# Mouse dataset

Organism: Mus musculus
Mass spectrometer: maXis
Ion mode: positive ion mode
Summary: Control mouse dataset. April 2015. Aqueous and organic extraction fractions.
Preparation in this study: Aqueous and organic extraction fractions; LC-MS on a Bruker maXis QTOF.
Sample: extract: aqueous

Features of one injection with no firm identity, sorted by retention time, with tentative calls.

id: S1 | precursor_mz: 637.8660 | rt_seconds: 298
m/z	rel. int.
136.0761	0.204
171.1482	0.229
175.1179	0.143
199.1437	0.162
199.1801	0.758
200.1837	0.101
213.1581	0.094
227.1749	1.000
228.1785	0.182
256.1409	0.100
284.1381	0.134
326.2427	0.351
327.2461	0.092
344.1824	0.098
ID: Fragments with one fitting formula: 136.0761 C8H10NO+. Formula: undetermined. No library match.

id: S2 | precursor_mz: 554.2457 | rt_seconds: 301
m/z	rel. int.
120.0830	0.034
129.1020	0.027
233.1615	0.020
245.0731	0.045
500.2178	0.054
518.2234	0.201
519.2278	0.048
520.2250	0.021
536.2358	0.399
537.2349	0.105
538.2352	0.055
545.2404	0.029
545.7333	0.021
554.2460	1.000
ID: Losses from the precursor: H2O to 536.2358, 2 H2O to 518.2234. Formula: undetermined. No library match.

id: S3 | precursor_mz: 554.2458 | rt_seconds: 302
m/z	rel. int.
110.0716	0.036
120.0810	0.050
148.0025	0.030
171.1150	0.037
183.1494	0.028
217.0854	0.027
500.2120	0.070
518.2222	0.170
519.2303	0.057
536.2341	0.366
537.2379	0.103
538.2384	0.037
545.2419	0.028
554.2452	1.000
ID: Losses from the precursor: H2O to 536.2341, 2 H2O to 518.2222, 3 H2O to 500.2120. Candidate ion formulas, none certain: C27H37N3NaO8+ (84% of fragment height). If right, neutral C27H37N3O8, [M+Na]+. Under C27H37N3NaO8+: main product ions: 536.2341 C27H35N3NaO7+, 217.0854 C13H13O3+, 183.1494 C10H19N2O+, 110.0716 C5H8N3+. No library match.

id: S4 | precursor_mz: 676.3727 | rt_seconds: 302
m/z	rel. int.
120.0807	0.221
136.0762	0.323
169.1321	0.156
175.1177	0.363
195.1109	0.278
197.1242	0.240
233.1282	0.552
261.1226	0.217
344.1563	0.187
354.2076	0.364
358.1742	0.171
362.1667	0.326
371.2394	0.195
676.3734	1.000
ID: Fragments with one fitting formula: 136.0762 C8H10NO+. Formula: undetermined. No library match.

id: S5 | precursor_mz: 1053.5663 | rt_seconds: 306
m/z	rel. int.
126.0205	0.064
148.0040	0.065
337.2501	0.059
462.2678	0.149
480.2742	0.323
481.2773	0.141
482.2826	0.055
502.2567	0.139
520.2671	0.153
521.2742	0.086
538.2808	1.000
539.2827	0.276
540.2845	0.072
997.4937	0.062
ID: The ion is C52H90N2NaO14S2+. Some main peaks are unassigned, so the spectrum may be mixed.

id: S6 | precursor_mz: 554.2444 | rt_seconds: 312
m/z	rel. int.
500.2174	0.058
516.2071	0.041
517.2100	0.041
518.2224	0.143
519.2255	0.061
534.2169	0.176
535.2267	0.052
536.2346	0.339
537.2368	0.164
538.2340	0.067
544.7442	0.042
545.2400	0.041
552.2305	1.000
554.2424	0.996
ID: Losses from the precursor: H2O to 536.2346, 2 H2O to 518.2224. Formula: undetermined. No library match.

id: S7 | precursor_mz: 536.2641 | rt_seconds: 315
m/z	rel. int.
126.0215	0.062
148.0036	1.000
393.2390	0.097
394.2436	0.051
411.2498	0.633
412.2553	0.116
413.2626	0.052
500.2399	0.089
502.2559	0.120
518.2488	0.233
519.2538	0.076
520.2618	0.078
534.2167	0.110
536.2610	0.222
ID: [M+Na]+ of C26H43NO7S; a weak lead is CC(CCC(=O)NCCS(=O)(=O)O)C1CCC2C3C(O)CC4CC(O)CCC4(C)C3CC(=O)C12C or something close to it. Estimated probability 0.60.
Fragment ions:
  m/z 536.2610 precursor
  m/z 411.2498 C24H36NaO4+ (loss of C2H7NO3S)
  m/z 126.0215 C2H8NO3S+

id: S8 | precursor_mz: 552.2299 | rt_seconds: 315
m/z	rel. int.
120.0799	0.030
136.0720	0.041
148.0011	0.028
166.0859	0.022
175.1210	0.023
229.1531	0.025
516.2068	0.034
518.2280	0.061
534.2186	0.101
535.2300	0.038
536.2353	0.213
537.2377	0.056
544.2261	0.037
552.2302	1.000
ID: Losses from the precursor: H2O to 534.2186, 2 H2O to 516.2068. Candidate ion formulas, none certain: C27H35N3NaO8+ (78% of fragment height); C27H33F3N3O6+ (81% of fragment height). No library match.

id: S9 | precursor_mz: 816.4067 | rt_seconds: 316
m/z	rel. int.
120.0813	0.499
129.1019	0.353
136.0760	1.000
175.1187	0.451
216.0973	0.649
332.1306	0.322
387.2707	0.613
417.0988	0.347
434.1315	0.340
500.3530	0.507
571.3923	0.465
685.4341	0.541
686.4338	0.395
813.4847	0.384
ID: Fragments with one fitting formula: 136.0760 C8H10NO+. Formula: undetermined. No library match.

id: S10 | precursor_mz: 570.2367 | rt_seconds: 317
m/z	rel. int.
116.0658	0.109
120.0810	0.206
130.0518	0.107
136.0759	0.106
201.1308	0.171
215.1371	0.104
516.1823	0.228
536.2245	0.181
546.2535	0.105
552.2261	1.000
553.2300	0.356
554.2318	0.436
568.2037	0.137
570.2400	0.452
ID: Losses from the precursor: H2O to 552.2261. Fragments with one fitting formula: 136.0759 C8H10NO+. Formula: undetermined. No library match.

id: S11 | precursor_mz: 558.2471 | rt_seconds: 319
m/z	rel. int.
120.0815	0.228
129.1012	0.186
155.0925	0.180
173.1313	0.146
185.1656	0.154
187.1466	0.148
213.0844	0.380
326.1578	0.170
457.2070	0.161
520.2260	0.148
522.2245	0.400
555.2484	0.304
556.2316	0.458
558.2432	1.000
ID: Losses from the precursor: 2 H2O to 522.2245. Fragments with one fitting formula: 173.1313 C13H17+. Formula: undetermined. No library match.

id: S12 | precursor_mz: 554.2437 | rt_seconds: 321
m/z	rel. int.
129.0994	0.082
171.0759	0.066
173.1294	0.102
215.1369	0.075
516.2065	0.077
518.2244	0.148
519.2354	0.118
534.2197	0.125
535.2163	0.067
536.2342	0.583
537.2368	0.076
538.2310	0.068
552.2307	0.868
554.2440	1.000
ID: Losses from the precursor: H2O to 536.2342, 2 H2O to 518.2244. Fragments with one fitting formula: 171.0759 C7H11N2O3+. Candidate ion formulas, none certain: C27H35F3N3O6+ (75% of fragment height). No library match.

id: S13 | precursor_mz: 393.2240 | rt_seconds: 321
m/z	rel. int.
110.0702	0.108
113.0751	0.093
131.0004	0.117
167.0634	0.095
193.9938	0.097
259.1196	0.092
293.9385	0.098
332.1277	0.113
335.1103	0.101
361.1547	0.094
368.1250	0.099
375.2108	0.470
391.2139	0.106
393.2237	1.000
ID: Ion formula probably C20H34NaO6+.

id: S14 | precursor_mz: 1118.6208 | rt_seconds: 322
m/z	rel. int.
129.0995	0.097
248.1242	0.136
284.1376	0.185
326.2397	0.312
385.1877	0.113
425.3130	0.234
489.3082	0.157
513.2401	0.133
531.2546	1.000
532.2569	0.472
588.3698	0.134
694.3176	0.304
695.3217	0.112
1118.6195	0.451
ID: Ion formula probably C56H84N11O13+. Estimated probability 0.53.
Candidates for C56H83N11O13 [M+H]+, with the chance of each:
  CC(C)CC(N)C(=O)NC(CC(C)C)C(=O)NC(C(=O)NC(C(=O)NC(Cc1ccc(O)cc1)C(=O)N1CCCC1C(=O)NC(Cc1c[nH]c2ccccc12)C(=O)NC(C(=O)NC(CCC(N)=O)C(=O)O)C(C)O)C(C)C)C(C)C (in silico) 0.13
  other 0.87

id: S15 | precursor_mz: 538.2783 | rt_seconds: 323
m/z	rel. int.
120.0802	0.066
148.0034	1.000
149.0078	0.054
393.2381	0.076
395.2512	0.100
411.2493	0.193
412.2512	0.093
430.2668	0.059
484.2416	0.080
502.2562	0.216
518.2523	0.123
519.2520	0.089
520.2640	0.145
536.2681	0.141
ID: [M+Na]+ of C26H45NO7S; probably Taurocholic acid, CC(CCC(=O)NCCS(=O)(=O)O)C1CCC2C3C(O)CC4CC(O)CCC4(C)C3CC(O)C12C or a near isomer. Likely class: Steroids and steroid derivatives. Estimated probability 0.75.
Candidates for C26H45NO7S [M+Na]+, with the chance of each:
  taurohyocholic acid, CC(CCC(=O)NCCS(=O)(=O)O)C1CCC2C3C(O)C(O)C4CC(O)CCC4(C)C3CCC12C 0.16
  Taurocholic acid, CC(CCC(=O)NCCS(=O)(=O)O)C1CCC2C3C(O)CC4CC(O)CCC4(C)C3CC(O)C12C 0.12
  CC(CCC(=O)NCCS(=O)(=O)O)C1CCC2C3CC(O)C4CC(O)CCC4(C)C3CC(O)C12C 0.04
  CC(CCC(=O)NCCS(=O)(=O)O)C1CCC2C3C(O)CC4CC(O)CCC4(C)C3C(O)CC12C 0.03
  other 0.65

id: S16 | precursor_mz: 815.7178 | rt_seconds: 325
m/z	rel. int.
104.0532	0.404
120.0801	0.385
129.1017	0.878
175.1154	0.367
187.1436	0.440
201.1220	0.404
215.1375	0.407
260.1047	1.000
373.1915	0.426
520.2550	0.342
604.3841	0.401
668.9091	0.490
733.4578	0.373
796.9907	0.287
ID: Formula: undetermined. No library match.

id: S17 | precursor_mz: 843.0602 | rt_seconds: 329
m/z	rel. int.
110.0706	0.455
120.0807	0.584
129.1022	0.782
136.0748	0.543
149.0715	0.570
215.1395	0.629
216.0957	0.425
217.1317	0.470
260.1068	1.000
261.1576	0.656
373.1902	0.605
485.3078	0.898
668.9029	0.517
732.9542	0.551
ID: Fragments with one fitting formula: 110.0706 C5H8N3+. Formula: undetermined. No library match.

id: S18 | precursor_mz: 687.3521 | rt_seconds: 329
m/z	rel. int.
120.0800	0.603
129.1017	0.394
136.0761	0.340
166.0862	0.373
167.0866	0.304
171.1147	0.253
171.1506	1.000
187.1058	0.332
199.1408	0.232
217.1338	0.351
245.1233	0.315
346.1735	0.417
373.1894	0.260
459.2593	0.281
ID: Fragments with one fitting formula: 136.0761 C8H10NO+. Formula: undetermined. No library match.

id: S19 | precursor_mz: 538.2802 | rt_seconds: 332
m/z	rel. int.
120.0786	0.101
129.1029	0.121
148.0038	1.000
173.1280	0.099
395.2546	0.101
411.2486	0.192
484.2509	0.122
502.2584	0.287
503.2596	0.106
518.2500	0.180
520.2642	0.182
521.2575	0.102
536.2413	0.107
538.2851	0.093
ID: [M+Na]+ of C26H45NO7S; probably Taurocholic acid, CC(CCC(=O)NCCS(=O)(=O)O)C1CCC2C3C(O)CC4CC(O)CCC4(C)C3CC(O)C12C or a near isomer. Estimated probability 0.72.
Candidates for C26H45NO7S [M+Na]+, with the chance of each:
  taurohyocholic acid, CC(CCC(=O)NCCS(=O)(=O)O)C1CCC2C3C(O)C(O)C4CC(O)CCC4(C)C3CCC12C 0.16
  Taurocholic acid, CC(CCC(=O)NCCS(=O)(=O)O)C1CCC2C3C(O)CC4CC(O)CCC4(C)C3CC(O)C12C 0.12
  CC(CCC(=O)NCCS(=O)(=O)O)C1CCC2C3CC(O)C4CC(O)CCC4(C)C3CC(O)C12C 0.04
  CC(CCC(=O)NCCS(=O)(=O)O)C1CCC2C3C(O)CC4CC(O)CCC4(C)C3C(O)CC12C 0.03
  other 0.65
Fragment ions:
  m/z 538.2851 precursor
  m/z 148.0038 C2H7NNaO3S+

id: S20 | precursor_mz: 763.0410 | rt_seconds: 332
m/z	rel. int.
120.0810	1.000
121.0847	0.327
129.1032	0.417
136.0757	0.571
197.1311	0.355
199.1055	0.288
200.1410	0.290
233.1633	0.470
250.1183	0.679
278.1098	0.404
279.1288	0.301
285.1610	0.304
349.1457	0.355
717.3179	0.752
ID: Fragments with one fitting formula: 136.0757 C8H10NO+. Formula: undetermined. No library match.

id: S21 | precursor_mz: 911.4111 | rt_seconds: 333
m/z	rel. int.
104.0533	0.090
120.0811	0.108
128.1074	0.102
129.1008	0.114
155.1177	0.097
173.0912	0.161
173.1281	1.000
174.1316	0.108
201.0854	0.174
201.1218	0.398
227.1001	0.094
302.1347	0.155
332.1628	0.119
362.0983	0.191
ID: Fragments with one fitting formula: 173.0912 C7H13N2O3+, 155.1177 C8H15N2O+, 128.1074 C7H14NO+. Formula: undetermined. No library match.

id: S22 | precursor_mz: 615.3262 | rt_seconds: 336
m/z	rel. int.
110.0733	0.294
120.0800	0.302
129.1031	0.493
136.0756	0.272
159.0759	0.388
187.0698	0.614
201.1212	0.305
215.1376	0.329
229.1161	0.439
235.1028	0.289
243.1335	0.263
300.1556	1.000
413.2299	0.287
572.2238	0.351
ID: Fragments with one fitting formula: 159.0759 C6H11N2O3+, 136.0756 C8H10NO+. Formula: undetermined. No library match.

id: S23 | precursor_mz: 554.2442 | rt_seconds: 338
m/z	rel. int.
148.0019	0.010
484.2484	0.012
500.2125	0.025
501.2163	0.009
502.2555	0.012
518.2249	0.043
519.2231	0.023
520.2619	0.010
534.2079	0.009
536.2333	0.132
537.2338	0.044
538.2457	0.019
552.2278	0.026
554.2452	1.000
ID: Losses from the precursor: H2O to 536.2333, 2 H2O to 518.2249, 3 H2O to 500.2125. Formula: undetermined. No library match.

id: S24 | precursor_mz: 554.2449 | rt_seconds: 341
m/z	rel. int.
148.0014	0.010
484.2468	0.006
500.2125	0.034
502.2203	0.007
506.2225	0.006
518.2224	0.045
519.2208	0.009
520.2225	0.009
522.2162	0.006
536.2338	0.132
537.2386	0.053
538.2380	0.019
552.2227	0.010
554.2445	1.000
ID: Losses from the precursor: H2O to 536.2338, 2 H2O to 518.2224, 3 H2O to 500.2125. Formula: undetermined. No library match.

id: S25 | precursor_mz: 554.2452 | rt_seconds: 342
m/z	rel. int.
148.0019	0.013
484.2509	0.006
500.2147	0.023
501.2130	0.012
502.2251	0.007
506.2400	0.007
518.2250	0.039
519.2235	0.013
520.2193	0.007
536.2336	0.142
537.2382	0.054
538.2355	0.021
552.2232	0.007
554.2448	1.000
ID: Losses from the precursor: H2O to 536.2336, 2 H2O to 518.2250, 3 H2O to 500.2147. Formula: undetermined. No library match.

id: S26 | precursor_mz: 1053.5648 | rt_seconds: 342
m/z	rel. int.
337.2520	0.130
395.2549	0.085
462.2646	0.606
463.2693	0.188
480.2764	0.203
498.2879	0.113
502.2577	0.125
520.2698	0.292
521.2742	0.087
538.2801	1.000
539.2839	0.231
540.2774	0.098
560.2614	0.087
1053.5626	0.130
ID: The ion is C52H90N2NaO14S2+. Some main peaks are unassigned, so the spectrum may be mixed.

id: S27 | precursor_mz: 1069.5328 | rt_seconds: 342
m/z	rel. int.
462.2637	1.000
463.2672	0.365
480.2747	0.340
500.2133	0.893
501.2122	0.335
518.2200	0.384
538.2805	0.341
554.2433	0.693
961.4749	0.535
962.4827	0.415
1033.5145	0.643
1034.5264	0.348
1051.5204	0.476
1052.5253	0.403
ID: Losses from the precursor: H2O to 1051.5204, 2 H2O to 1033.5145. Formula: undetermined. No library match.

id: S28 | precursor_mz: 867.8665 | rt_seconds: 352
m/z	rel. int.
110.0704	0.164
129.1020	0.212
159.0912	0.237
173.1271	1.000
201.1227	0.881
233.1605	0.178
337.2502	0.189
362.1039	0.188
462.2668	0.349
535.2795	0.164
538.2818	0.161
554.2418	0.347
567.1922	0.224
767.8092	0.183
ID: Fragments with one fitting formula: 159.0912 C10H11N2+, 110.0704 C5H8N3+. Formula: undetermined. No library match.

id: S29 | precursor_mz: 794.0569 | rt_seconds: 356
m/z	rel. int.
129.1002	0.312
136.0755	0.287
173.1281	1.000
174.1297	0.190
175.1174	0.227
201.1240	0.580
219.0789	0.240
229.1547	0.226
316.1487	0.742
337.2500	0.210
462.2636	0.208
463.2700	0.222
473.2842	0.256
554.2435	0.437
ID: Fragments with one fitting formula: 136.0755 C8H10NO+. Formula: undetermined. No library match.
